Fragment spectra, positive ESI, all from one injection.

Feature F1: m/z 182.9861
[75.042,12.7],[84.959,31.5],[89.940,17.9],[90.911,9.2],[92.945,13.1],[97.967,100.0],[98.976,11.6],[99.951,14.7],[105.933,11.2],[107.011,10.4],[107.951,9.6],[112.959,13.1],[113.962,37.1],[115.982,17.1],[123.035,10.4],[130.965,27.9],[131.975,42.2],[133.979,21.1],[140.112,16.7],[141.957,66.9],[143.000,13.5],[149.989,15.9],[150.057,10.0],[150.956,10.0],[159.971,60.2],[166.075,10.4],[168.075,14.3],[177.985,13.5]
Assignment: Reads as inorganic or metal-containing ion. (p = 0.80). It comes off at 89 s.

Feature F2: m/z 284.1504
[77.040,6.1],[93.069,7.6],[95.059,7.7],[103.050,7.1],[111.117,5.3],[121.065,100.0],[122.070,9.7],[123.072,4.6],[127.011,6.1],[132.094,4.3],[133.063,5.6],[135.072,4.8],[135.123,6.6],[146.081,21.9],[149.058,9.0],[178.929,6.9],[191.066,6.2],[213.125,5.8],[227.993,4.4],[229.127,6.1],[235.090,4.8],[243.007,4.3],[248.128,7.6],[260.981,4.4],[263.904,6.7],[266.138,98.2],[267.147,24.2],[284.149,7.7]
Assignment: Ion formula probably C14H22NO5+. This scan alone may not settle the call. (p = 0.80). It comes off at 90 s.
Assigned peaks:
- 284.149 C14H22NO5+ precursor
- 267.147 C14H21NO4+•
- 146.081 C6H12NO3+
- 121.065 C8H9O+
- 111.117 C8H15+
- 77.040 C6H5+

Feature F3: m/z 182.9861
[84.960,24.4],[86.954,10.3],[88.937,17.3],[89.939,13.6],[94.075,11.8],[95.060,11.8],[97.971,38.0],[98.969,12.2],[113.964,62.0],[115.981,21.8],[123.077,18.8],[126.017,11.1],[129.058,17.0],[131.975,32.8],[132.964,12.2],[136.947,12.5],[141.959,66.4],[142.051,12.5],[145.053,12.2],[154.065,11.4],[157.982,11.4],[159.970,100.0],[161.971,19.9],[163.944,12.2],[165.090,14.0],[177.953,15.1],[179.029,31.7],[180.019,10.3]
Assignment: Reads as inorganic or metal-containing ion. (p = 0.65). It comes off at 90 s.

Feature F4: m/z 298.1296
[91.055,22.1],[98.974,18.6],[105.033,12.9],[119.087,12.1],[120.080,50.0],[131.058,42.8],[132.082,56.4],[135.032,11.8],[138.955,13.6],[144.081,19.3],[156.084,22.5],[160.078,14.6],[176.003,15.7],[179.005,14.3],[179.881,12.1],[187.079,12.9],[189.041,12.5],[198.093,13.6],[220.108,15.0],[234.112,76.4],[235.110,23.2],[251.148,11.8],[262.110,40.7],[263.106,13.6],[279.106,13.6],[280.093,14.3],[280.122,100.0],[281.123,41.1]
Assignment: Ion formula probably C14H20NO6+. It comes off at 90 s.

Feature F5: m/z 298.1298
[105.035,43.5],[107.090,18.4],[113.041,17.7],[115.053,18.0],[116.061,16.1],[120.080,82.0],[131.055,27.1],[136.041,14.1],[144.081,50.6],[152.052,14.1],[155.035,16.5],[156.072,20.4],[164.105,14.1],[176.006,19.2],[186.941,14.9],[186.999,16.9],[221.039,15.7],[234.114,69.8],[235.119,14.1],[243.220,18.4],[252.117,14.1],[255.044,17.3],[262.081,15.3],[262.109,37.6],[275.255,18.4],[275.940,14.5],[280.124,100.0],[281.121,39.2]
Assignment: Ion formula probably C14H20NO6+. Much of the strong signal is not assigned to this ion. It comes off at 91 s.

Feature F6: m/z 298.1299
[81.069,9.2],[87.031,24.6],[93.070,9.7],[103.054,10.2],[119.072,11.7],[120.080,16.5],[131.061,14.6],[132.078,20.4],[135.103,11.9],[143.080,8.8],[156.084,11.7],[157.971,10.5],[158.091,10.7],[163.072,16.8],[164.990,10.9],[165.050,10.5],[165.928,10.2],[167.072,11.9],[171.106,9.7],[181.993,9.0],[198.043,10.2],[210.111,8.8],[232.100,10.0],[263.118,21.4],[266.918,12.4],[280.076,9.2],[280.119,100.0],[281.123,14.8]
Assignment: Ion formula probably C14H20NO6+. (p = 0.82). It comes off at 92 s.
Assigned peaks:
- 280.119 C14H18NO5+
- 263.118 C14H17NO4+•
- 167.072 C9H11O3+
- 135.103 C6H15O3+
- 119.072 C8H9N+•
- 103.054 C8H7+
- 93.070 C7H9+

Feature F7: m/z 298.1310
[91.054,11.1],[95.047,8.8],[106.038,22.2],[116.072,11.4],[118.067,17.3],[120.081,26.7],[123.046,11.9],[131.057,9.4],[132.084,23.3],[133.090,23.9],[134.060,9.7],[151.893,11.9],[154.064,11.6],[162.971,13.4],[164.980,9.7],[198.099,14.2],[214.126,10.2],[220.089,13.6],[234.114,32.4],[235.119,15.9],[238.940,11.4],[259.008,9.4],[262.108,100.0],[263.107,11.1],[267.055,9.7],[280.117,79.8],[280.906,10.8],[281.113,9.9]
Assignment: Composition C14H20NO6+; not identified further. This scan alone may not settle the call. It comes off at 93 s.

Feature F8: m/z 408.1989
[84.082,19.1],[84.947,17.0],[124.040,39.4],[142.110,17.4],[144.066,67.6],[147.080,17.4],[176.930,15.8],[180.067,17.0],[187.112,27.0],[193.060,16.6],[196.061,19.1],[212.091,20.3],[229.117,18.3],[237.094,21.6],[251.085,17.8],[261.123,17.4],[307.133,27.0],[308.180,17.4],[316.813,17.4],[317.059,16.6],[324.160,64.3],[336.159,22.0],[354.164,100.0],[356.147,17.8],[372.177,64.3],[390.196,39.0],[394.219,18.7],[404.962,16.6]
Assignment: Neutral losses: 2 H2O to 372.177. Fragments with one fitting formula: 144.066 C6H10NO3+. It comes off at 94 s.

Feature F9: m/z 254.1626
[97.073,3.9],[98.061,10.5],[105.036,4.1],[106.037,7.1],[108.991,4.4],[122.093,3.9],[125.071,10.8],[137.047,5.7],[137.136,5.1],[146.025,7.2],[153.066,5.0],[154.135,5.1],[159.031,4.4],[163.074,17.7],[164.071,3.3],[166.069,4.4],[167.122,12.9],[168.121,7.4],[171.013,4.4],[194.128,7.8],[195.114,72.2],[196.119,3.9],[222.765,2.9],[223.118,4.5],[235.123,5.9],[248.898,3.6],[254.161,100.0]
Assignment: Fragments with one fitting formula: 153.066 C7H9N2O2+. It comes off at 95 s.

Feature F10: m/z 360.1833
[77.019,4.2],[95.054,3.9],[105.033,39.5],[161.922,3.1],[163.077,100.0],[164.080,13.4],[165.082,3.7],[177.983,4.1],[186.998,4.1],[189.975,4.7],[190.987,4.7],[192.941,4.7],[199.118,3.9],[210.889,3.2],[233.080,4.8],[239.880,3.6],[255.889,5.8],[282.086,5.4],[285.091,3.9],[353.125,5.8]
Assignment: Composition C20H26NO5+; not identified further. This scan alone may not settle the call. (p = 0.93). It comes off at 98 s.
Assigned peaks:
- 163.077 C10H11O2+
- 105.033 C7H5O+

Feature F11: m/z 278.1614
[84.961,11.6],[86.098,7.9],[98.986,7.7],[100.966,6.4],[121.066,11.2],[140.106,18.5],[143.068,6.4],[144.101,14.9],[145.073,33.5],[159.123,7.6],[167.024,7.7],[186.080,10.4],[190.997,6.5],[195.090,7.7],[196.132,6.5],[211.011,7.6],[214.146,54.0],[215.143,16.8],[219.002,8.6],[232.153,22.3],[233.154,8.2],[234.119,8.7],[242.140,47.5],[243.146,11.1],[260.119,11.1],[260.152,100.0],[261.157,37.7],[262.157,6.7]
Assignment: Ion formula probably C12H24NO6+. This scan alone may not settle the call. It comes off at 100 s.

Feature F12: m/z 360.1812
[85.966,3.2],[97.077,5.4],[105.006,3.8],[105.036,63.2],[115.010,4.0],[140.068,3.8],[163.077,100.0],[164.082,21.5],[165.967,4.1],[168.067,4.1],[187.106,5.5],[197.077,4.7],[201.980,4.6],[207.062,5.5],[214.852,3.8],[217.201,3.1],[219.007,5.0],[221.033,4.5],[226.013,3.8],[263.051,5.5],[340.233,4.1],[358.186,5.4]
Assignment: Composition C20H26NO5+; not identified further. This scan alone may not settle the call. Much of the strong signal is not assigned to this ion. It comes off at 100 s.

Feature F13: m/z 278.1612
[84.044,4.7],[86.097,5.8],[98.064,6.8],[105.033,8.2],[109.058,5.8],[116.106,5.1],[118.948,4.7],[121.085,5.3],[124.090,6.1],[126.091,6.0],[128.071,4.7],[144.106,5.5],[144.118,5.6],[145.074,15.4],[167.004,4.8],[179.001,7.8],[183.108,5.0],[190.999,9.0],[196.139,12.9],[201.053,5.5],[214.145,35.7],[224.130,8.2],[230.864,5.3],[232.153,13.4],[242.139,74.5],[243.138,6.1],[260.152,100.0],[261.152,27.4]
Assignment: Ion formula probably C12H24NO6+. This scan alone may not settle the call. It comes off at 100 s.

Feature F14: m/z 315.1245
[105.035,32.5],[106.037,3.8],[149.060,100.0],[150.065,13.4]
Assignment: Ion formula probably C18H19O5+. Another ion of the same compound would help confirm this. (p = 0.74). It comes off at 102 s.
Assigned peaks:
- 149.060 C9H9O2+
- 105.035 C7H5O+

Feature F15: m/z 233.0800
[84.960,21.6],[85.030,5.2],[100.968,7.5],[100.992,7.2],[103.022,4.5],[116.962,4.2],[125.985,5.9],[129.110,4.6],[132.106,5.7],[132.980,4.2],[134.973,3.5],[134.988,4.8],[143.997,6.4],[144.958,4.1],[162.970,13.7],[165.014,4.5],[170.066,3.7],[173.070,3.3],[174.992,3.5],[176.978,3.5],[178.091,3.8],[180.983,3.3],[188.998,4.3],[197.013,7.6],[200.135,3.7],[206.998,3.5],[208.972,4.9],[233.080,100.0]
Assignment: Ion formula probably C11H14NaO4+. Another ion of the same compound would help confirm this. It comes off at 104 s.

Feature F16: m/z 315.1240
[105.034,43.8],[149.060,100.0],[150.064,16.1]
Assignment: Ion formula probably C18H19O5+. Another ion of the same compound would help confirm this. (p = 0.75). It comes off at 104 s.
Assigned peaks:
- 149.060 C9H9O2+
- 105.034 C7H5O+

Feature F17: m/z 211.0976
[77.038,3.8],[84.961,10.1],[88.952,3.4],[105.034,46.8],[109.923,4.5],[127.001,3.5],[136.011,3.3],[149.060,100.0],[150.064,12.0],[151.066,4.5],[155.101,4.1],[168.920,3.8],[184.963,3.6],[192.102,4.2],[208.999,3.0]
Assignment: [M+H]+ of C11H14O4, probably 2-(2-Hydroxyethoxy)ethyl benzoate, O=C(OCCOCCO)c1ccccc1. Likely class: Benzene and substituted derivatives. This scan alone may not settle the call. (p = 0.77). It comes off at 104 s.
Assigned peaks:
- 149.060 C9H9O2+
- 105.034 C7H5O+ benzoyl
Candidates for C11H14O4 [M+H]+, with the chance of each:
- 2-(2-Hydroxyethoxy)ethyl benzoate, O=C(OCCOCCO)c1ccccc1 77%
- other 23%

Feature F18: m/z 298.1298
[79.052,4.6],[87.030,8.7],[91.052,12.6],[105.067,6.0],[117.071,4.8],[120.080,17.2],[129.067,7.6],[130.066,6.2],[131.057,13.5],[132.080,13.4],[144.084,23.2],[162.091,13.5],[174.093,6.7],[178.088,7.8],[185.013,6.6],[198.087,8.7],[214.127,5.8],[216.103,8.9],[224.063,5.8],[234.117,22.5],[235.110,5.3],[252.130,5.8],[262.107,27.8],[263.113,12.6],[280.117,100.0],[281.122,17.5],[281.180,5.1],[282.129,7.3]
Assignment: Composition C14H20NO6+; not identified further. This scan alone may not settle the call. It comes off at 106 s.

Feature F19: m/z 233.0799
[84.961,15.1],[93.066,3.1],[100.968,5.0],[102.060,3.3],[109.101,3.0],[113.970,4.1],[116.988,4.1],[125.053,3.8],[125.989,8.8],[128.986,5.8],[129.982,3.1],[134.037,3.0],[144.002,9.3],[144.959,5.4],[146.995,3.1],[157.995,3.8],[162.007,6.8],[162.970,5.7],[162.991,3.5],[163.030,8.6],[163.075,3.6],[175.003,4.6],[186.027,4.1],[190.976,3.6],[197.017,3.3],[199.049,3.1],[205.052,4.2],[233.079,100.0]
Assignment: Ion formula probably C11H14NaO4+. Another ion of the same compound would help confirm this. It comes off at 107 s.

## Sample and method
Organism: Homo sapiens
MS platform: maXis
Treatment: antibiotic use within <6 months
Extract: 90% EtOH
Clinical group: vaginal birth
Material: stool
Title: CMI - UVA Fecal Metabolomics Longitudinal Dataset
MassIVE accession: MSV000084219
